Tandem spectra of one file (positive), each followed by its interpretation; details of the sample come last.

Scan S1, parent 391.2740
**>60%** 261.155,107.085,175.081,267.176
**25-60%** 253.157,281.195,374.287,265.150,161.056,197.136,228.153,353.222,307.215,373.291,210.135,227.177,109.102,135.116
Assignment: Fragments with one fitting formula: 109.102 C8H13+. No formula scored well. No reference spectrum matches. tR 444 s.

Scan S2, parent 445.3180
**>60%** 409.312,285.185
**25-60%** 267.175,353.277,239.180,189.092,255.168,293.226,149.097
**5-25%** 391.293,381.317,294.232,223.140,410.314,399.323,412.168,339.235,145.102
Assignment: Fragments with one fitting formula: 149.097 C10H13O+. No formula scored well. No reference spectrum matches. tR 446 s.

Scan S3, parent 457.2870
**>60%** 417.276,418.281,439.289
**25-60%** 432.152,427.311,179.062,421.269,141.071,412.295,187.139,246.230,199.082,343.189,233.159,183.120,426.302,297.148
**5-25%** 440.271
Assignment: Fragments with one fitting formula: 141.071 C11H9+. No formula scored well. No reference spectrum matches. tR 445 s.

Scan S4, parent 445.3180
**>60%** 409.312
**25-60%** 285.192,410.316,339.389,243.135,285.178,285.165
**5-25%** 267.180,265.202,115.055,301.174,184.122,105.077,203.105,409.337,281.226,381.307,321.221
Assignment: Fragments with one fitting formula: 115.055 C9H7+. No formula scored well. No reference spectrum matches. tR 445 s.

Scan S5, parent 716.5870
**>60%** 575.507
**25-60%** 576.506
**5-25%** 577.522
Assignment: Best ion formula, uncertain: C44H78NO6+. This scan alone may not settle the call. tR 448 s.
Fragment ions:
575.507 C37H67O4+ loss of C7H11NO2
577.522 C37H69O4+ loss of C7H9NO2

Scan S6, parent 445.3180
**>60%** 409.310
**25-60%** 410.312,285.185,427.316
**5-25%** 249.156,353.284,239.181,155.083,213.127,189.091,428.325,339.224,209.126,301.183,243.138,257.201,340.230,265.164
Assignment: No formula scored well. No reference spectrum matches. tR 446 s.

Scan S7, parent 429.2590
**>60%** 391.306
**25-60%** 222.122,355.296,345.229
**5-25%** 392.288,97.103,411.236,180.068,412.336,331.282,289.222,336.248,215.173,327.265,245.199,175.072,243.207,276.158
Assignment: Precursor loses H3PO4 to 331.282. No formula scored well. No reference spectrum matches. tR 448 s.

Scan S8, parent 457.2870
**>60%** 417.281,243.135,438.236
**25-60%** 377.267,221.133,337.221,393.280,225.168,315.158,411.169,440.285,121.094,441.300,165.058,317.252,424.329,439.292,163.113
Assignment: Fragments with one fitting formula: 163.113 C11H15O+. No formula scored well. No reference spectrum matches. tR 446 s.

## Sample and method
Source: Lecanicillium psalliotae
Acquired on: Xevo TQ MS
Medium: brown rice
Strain: H35
Data set: L psaliote H35 pure compared on three substrates
Repository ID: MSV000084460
